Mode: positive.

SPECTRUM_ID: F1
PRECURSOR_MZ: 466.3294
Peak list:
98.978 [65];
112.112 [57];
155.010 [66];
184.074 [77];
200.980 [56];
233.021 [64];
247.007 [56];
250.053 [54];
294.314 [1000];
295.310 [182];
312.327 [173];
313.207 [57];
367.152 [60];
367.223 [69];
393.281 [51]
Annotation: Probably LPE O-18:1, C23H48NO6P, as [M+H]+. A better scan would help confirm this. (p = 0.71). Retention time: 7.4 min.
Annotated peaks: 112.112 C7H14N+; 155.010 C3H8O5P+; 294.314 C20H40N+; 367.223 C17H36O6P+ (loss of C6H13N)

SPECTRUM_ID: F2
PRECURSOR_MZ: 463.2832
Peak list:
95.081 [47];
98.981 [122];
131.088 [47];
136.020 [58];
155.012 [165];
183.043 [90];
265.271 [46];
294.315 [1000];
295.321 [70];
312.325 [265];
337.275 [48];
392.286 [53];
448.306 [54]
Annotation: Tentative composition C23H44O7P+. A better scan would help confirm this. Retention time: 7.4 min.

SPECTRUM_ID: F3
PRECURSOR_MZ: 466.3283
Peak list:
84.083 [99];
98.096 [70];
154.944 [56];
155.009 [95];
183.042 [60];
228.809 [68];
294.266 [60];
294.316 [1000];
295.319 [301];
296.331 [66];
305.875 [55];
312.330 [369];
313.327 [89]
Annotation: Likely formula C23H48NO6P ([M+H]+, ion C23H49NO6P+). A better scan would help confirm this. (p = 0.75). Retention time: 7.5 min.
Annotated peaks: 98.096 C6H12N+; 294.316 C20H40N+; 296.331 C20H42N+

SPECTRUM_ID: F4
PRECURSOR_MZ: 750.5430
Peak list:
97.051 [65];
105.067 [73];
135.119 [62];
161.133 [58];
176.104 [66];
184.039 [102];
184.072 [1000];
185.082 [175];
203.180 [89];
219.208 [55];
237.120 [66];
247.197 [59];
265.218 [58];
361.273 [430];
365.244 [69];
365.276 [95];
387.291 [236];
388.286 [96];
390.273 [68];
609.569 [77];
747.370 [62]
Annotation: Tentative composition C43H77NO7P+. Class: Glycerophospholipids. (p = 0.73). Retention time: 8.8 min.
Annotated peaks: 184.039 C11H6NO2+; 185.082 C12H11NO+•; 361.273 C23H37O3+; 365.244 C18H38O5P+

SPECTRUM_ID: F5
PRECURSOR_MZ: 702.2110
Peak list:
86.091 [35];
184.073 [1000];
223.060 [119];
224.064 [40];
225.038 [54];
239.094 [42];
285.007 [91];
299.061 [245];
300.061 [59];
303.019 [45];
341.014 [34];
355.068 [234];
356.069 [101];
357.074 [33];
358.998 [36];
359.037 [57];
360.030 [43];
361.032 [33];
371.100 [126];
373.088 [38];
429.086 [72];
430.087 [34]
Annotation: Reads as siloxane background ion. (p = 0.95). Retention time: 9.8 min.

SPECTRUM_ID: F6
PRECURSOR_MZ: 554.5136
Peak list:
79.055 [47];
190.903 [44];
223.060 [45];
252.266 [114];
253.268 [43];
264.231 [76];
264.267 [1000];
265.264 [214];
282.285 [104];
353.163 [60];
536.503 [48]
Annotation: Likely formula C34H67NO4 ([M+H]+, ion C34H68NO4+). A better scan would help confirm this. (p = 0.93). Retention time: 10.1 min.
Annotated peaks: 264.231 C17H30NO+; 264.267 C18H34N+; 536.503 C34H66NO3+ (loss of H2O)

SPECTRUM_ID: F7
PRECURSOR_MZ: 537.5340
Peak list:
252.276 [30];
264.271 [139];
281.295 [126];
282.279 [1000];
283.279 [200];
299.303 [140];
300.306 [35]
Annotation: Likely formula C34H68N2O2 ([M+H]+, ion C34H69N2O2+). A better scan would help confirm this. (p = 0.93). Retention time: 10.2 min.
Annotated peaks: 281.295 C18H37N2+; 282.279 C18H36NO+; 299.303 C18H39N2O+
Possible structures for C34H68N2O2 [M+H]+ (probability): N-[2-(hexadecanoylamino)ethyl]hexadecanamide, CCCCCCCCCCCCCCCC(=O)NCCNC(=O)CCCCCCCCCCCCCCC 0.45; other 0.55

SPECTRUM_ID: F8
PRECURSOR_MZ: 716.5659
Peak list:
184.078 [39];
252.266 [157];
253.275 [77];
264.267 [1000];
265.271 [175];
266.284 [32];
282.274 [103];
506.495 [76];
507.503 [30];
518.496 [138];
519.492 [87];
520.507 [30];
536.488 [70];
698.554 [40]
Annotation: Probably HexCer 34:1;O3, C40H77NO9, as [M+H]+. A better scan would help confirm this. (p = 0.88). Retention time: 10.4 min.
Annotated peaks: 264.267 C18H34N+; 519.492 C38H63+; 698.554 C40H76NO8+ (loss of H2O)

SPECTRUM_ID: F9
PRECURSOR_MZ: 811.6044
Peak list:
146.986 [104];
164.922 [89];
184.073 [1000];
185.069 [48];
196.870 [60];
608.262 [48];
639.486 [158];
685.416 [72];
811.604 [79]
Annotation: A weak lead: PC 38:4, C46H84NO8P, [M+H]+. The selected precursor is its M+1 isotope peak. (p = 0.64). Retention time: 11.7 min.

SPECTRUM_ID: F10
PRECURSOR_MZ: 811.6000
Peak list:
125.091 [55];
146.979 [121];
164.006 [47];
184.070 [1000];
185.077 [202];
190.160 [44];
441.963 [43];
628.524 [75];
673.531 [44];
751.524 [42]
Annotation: Tentative composition C46H85NO8P+. The selected precursor is its M+1 isotope peak. Retention time: 11.9 min.

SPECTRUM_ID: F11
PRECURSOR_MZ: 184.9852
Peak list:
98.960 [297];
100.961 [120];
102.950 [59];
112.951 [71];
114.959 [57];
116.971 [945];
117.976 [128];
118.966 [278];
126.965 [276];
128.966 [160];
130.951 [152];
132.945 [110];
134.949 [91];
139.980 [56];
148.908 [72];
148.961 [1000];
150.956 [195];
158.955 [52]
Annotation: Reads as inorganic or metal-containing ion. (p = 0.80). Retention time: 13.3 min.

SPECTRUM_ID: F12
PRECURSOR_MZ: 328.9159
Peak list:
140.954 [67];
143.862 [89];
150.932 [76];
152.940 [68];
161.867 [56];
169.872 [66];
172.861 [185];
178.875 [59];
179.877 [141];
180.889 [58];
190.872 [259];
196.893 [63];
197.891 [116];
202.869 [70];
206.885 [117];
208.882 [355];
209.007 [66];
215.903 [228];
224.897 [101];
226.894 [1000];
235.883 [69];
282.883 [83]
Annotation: Reads as inorganic or metal-containing ion. (p = 0.80). Retention time: 13.9 min.

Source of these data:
Organism: Mus musculus
Instrument: maXis
Run details: material: esophagus; background: antibiotic treated (ampicillin, vancomycin, neomycin, metronidazole); treatment: vehicle gavage; method: C18 reverse phase, ESI positive, maXis Impact HD; health: healthy; extract: methanol-water (7:3)
Title: Antibiotic Mice All Tissue
